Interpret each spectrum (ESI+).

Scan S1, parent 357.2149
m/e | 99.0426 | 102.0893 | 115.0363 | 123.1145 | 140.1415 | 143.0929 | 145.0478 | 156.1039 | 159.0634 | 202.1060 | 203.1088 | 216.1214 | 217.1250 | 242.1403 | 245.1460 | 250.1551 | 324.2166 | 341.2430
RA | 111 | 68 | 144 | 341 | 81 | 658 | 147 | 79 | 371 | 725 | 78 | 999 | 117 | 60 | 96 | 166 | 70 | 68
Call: Likely magnesium adduct ion: MgC17H34N2O2Cl+. tR 2.9 min.

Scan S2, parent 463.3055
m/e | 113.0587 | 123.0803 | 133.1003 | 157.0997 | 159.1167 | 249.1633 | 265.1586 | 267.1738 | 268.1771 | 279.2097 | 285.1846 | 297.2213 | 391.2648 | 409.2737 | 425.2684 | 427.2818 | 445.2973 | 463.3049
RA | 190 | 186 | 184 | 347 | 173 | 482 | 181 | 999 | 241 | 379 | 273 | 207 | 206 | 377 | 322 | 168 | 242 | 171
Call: Composition C27H43O6+; not identified further. A better scan would help confirm this. tR 3.5 min.

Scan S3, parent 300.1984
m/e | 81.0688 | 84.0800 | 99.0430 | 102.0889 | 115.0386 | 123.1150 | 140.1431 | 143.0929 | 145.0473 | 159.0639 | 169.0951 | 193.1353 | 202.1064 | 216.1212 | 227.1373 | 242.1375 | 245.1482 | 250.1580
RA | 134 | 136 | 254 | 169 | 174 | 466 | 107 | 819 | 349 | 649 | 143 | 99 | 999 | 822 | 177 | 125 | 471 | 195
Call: Small ions: 123.1150 C9H15+, 84.0800 C5H10N+, 81.0688 C6H9+. tR 2.6 min.

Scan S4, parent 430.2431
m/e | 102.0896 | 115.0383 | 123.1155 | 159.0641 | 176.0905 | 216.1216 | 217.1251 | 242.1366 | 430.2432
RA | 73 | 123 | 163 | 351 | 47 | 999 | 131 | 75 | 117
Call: [M+H]+ of C21H35NO8, probably COC(=O)CCC(=O)OCCN1C(C)(C)CC(OC(=O)CCC(=O)OC)CC1(C)C. Class: Carboxylic acids and derivatives. tR 2.9 min.
Ranked candidates for C21H35NO8 [M+H]+: COC(=O)CCC(=O)OCCN1C(C)(C)CC(OC(=O)CCC(=O)OC)CC1(C)C: 78%; none of these: 22%

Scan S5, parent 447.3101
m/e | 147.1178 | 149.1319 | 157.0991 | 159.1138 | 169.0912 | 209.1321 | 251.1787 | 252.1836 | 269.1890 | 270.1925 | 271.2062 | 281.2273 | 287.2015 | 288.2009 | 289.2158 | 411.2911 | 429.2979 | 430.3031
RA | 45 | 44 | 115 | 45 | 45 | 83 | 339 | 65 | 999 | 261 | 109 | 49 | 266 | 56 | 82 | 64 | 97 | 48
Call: Best ion formula, uncertain: C27H43O5+. A better scan would help confirm this. tR 3.9 min.

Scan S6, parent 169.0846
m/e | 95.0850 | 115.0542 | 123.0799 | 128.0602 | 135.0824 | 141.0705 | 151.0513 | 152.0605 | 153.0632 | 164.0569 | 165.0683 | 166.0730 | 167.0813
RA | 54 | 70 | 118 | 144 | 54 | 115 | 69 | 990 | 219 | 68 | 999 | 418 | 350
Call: Best ion formula, uncertain: C9H13O3+. May be an in-source fragment. Some main peaks are unassigned, so the spectrum may be mixed. tR 3.4 min.

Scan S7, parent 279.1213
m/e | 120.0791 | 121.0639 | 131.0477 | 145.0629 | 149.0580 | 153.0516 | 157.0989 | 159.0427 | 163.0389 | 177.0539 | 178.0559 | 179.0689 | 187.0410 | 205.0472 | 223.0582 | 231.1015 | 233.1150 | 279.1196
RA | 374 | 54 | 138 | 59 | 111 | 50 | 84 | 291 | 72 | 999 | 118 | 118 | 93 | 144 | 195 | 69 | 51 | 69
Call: Precursor loses C4H8 to 223.0582. Small ions: 157.0989 C12H13+, 121.0639 C8H9O+, 120.0791 C8H10N+. Possible markers: 120.0791 (phenylalanine immonium). tR 3.5 min.

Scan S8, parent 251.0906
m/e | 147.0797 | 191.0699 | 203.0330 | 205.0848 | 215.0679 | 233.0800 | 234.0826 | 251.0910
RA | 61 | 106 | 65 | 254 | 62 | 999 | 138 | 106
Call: Composition C13H15O5+; not identified further. Another ion of the same compound would help confirm this. tR 3.9 min.

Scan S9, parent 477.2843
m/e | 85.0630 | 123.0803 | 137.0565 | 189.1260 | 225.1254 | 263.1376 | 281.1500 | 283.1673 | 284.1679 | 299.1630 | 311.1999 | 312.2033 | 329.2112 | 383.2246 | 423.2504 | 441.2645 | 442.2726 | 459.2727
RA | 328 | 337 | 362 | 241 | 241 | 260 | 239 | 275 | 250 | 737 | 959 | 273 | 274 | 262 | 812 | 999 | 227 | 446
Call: Composition C27H41O7+; not identified further. A better scan would help confirm this. tR 3.4 min.

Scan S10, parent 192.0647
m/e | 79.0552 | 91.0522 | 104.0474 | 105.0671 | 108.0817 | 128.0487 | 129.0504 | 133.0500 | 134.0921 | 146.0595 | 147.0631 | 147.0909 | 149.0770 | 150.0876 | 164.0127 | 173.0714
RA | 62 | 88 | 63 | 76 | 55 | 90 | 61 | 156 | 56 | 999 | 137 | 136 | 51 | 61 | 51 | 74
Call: [M+H]+ of C10H9NO3, probably (2-oxo-2,3-dihydro-1H-indol-3-yl)acetic acid, O=C(O)CC1C(O)=Nc2ccccc21. Class: Indoles and derivatives. A better scan would help confirm this. tR 2.4 min.
Ranked candidates for C10H9NO3 [M+H]+: (2-oxo-2,3-dihydro-1H-indol-3-yl)acetic acid, O=C(O)CC1C(O)=Nc2ccccc21: 79%; none of these: 21%

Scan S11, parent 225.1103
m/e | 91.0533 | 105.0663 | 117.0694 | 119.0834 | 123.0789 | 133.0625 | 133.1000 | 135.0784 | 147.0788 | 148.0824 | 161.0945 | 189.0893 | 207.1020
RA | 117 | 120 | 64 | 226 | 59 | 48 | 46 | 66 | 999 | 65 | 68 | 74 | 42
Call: Main product ions: 189.0893 C12H13O2+, 161.0945 C11H13O+, 147.0788 C10H11O+, 91.0533 C7H7+. Likely formula C12H16O4 ([M+H]+, ion C12H17O4+). tR 2.8 min.

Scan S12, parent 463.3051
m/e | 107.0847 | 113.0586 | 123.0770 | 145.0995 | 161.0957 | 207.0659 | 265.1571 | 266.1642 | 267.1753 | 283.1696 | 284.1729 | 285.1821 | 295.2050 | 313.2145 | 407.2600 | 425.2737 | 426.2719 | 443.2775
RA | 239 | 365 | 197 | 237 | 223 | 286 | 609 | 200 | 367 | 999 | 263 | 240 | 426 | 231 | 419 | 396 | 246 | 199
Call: Composition C27H43O6+; not identified further. tR 3.9 min.

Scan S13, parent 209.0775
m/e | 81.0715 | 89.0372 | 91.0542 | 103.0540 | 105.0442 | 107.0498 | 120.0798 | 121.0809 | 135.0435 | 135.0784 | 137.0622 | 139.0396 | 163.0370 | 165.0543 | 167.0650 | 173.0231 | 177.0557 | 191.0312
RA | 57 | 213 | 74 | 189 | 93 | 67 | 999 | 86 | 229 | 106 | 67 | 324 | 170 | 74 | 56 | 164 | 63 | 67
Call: Small ions: 105.0442 C6H5N2+, 89.0372 C7H5+. tR 2.7 min.

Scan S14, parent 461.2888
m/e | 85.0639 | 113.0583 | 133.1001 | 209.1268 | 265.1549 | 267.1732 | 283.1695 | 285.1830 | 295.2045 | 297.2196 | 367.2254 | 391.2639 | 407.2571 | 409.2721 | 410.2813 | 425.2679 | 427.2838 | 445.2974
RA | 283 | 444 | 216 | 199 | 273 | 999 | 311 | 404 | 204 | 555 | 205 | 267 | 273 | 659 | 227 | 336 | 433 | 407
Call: Fragments: 297.2196 C21H29O+, 285.1830 C19H25O2+, 133.1001 C10H13+, 113.0583 C6H9O2+, 85.0639 C5H9O+. Best ion formula, uncertain: C27H41O6+. tR 4.0 min.

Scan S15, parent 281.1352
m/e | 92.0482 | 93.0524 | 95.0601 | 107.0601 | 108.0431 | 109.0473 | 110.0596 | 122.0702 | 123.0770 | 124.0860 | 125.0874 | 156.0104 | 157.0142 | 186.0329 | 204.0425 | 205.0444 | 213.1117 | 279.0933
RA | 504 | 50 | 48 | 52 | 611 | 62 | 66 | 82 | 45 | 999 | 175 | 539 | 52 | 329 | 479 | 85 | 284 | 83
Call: Small ions: 122.0702 C6H8N3+, 110.0596 C6H8NO+, 92.0482 C6H6N+. tR 2.4 min.

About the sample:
Species: Liua muriformis
Acquired on: impact HD
Preparation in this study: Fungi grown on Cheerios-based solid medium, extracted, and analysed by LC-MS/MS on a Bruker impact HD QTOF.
Material: fungal culture extract
Medium: Cheerios-based medium
Title: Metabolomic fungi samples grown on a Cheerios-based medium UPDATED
Tags: Metabolomic, fungi, Microbes, Cheerios
MassIVE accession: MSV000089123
